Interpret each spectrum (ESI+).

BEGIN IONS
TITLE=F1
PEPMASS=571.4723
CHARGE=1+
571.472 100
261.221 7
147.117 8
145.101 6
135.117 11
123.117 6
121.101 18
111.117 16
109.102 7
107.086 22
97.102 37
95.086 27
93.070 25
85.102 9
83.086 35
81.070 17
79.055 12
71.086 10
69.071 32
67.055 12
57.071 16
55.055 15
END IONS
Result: Ion formula probably C37H63O4+. Retention 7.1 min.
Peaks: 571.472 C37H63O4+ (precursor); 261.221 C18H29O+; 147.117 C11H15+; 145.101 C11H13+; 135.117 C10H15+; 123.117 C9H15+; 121.101 C9H13+; 111.117 C8H15+; 109.102 C8H13+; 107.086 C8H11+; 97.102 C7H13+; 95.086 C7H11+; 93.070 C7H9+; 85.102 C6H13+; 83.086 C6H11+; 81.070 C6H9+; 79.055 C6H7+; 71.086 C5H11+; 69.071 C5H9+; 67.055 C5H7+; 57.071 C4H9+; 55.055 C4H7+

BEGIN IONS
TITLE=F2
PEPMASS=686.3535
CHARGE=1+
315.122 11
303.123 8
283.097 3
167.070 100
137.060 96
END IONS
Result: Formula candidates: C37H52NO11+ (score 0.22, explains 100%). Retention 7.0 min.

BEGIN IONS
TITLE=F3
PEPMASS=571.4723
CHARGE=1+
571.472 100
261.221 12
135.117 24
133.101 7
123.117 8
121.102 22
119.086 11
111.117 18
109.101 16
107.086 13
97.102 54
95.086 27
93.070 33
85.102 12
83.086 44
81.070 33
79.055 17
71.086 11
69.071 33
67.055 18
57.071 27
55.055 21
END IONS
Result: Ion formula probably C37H63O4+. Retention 7.0 min.
Peaks: 571.472 C37H63O4+ (precursor); 261.221 C18H29O+; 135.117 C10H15+; 133.101 C10H13+; 123.117 C9H15+; 121.102 C9H13+; 119.086 C9H11+; 111.117 C8H15+; 109.101 C8H13+; 107.086 C8H11+; 97.102 C7H13+; 95.086 C7H11+; 93.070 C7H9+; 85.102 C6H13+; 83.086 C6H11+; 81.070 C6H9+; 79.055 C6H7+; 71.086 C5H11+; 69.071 C5H9+; 67.055 C5H7+; 57.071 C4H9+; 55.055 C4H7+

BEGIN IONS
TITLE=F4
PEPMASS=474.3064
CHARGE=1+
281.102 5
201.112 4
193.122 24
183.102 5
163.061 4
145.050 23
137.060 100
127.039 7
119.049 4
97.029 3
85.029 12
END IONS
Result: Ion formula probably C24H44NO8+. (p = 0.83). Retention 7.1 min.
Peaks: 193.122 C12H17O2+; 183.102 C10H15O3+; 145.050 C6H9O4+; 127.039 C6H7O3+; 119.049 C8H7O+; 85.029 C4H5O2+

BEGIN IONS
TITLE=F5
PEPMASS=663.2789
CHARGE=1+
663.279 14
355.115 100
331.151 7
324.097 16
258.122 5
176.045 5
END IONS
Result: Formula candidates: C35H44NaO11+ (score 0.20, explains 81%). Retention 7.0 min.

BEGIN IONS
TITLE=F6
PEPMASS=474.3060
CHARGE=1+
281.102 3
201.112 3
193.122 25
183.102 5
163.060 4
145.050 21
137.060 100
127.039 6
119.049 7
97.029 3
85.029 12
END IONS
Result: Ion formula probably C24H44NO8+. (p = 0.83). Retention 7.1 min.
Peaks: 193.122 C12H17O2+; 183.102 C10H15O3+; 145.050 C6H9O4+; 127.039 C6H7O3+; 119.049 C8H7O+; 85.029 C4H5O2+

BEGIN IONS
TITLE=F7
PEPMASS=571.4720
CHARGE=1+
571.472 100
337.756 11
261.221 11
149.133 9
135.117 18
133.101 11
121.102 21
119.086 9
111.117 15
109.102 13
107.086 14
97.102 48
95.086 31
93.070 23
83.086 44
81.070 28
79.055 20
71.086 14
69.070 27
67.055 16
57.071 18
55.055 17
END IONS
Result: Ion formula probably C37H63O4+. Retention 7.0 min.
Peaks: 571.472 C37H63O4+ (precursor); 261.221 C18H29O+; 149.133 C11H17+; 135.117 C10H15+; 133.101 C10H13+; 121.102 C9H13+; 119.086 C9H11+; 111.117 C8H15+; 109.102 C8H13+; 107.086 C8H11+; 97.102 C7H13+; 95.086 C7H11+; 93.070 C7H9+; 83.086 C6H11+; 81.070 C6H9+; 79.055 C6H7+; 71.086 C5H11+; 69.070 C5H9+; 67.055 C5H7+; 57.071 C4H9+; 55.055 C4H7+

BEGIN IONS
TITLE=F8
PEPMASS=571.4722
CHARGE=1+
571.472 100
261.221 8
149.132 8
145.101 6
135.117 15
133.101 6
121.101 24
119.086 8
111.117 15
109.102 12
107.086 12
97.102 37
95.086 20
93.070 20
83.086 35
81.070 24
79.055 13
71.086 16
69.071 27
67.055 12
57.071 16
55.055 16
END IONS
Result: Ion formula probably C37H63O4+. Retention 7.1 min.
Peaks: 571.472 C37H63O4+ (precursor); 261.221 C18H29O+; 149.132 C11H17+; 145.101 C11H13+; 135.117 C10H15+; 133.101 C10H13+; 121.101 C9H13+; 119.086 C9H11+; 111.117 C8H15+; 109.102 C8H13+; 107.086 C8H11+; 97.102 C7H13+; 95.086 C7H11+; 93.070 C7H9+; 83.086 C6H11+; 81.070 C6H9+; 79.055 C6H7+; 71.086 C5H11+; 69.071 C5H9+; 67.055 C5H7+; 57.071 C4H9+; 55.055 C4H7+

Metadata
Sample origin: Illicium verum
MS platform: Orbitrap Fusion
Material: leaf
Setting: botanical garden, adult live plants
Title: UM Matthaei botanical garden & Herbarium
Keywords: Plant peptides
Repository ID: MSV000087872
